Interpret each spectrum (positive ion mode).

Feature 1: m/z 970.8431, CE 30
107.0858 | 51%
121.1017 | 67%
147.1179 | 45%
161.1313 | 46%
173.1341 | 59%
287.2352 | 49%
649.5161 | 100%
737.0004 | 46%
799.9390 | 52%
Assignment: Best ion formula, uncertain: C61H112NO7+. The spectrum may be mixed. Elutes at 1214 s.

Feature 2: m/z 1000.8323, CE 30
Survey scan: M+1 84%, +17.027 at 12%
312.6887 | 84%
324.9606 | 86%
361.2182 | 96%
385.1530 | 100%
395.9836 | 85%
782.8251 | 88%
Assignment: Best ion formula, uncertain: C65H110NO6+. Elutes at 1215 s.

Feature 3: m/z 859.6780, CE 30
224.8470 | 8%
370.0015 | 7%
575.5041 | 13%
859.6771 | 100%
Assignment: Best ion formula, uncertain: C54H92NaO6+. This scan alone may not settle the call. The spectrum may be mixed. Elutes at 1214 s.

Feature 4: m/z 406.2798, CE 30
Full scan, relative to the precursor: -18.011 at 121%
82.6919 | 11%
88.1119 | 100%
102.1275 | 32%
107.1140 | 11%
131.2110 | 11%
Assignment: Best ion formula, uncertain: C20H40NO7+. This ion alone may not settle the call. (p = 0.73). Elutes at 1214 s.
Peak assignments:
  88.1119 C5H14N+
  102.1275 C6H16N+

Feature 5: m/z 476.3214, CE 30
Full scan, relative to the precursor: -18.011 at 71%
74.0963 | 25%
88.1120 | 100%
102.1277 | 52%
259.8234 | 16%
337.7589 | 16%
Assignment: By mass alone: 102.1277 C6H16N+, 88.1120 C5H14N+, 74.0963 C4H12N+. Formula candidates: C24H46NO8+ 0.56. Elutes at 1214 s.

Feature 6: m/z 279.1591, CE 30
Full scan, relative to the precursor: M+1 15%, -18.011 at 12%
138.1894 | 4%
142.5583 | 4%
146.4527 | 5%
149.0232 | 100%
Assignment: Ion C16H23O4+, likely [M+H]+ of C16H22O4; structure open. This scan alone may not settle the call. (p = 0.72). Elutes at 1215 s.
Peak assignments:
  149.0232 C8H5O3+
Chance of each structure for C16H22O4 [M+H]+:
  Dibutyl phthalate, CCCCOC(=O)c1ccccc1C(=O)OCCCC 29%
  Diisobutyl phthalate, CC(C)COC(=O)c1ccccc1C(=O)OCC(C)C 21%
  MEHP, CCCCC(CC)COC(=O)c1ccccc1C(=O)O 5%
  Octyl hydrogen phthalate, CCCCCCCCOC(=O)c1ccccc1C(=O)O 5%
  something else 40%

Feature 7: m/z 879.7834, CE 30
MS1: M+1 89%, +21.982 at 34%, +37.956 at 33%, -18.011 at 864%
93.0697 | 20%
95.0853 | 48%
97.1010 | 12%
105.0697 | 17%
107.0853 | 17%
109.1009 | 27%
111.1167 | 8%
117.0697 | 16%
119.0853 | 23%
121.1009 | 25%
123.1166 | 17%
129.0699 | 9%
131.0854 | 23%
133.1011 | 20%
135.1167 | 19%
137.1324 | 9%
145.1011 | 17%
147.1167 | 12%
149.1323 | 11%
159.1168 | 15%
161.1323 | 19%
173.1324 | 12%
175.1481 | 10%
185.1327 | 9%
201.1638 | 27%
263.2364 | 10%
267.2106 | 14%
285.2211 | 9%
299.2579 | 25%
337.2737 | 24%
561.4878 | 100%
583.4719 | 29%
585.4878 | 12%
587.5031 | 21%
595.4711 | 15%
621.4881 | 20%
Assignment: Best ion formula, uncertain: C54H104NO7+. The selected precursor is its M+1 isotope peak. (p = 0.79). Elutes at 1214 s.

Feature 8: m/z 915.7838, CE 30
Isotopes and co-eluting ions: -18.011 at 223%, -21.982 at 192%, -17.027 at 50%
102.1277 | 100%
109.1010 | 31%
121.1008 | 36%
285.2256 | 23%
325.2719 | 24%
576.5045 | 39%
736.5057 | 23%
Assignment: Best ion formula, uncertain: C57H104NO7+. The selected precursor is its M+1 isotope peak. (p = 0.72). Elutes at 1214 s.

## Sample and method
Sample origin: Caenorhabditis elegans
Instrument: Thermo Orbitrap ID-X Tribrid
Sample metadata: time: day 1 adult; genotype: wild type; method: positive mode lipidomics, C18; material: whole worms (day 1 adults); medium: NGM plates with OP50, 51 mM NaCl; chromatography: Reversed phase; Thermo Accucore Vanquish C18+ UHPLC (100 x 2.1mm, 1.5um)
Title: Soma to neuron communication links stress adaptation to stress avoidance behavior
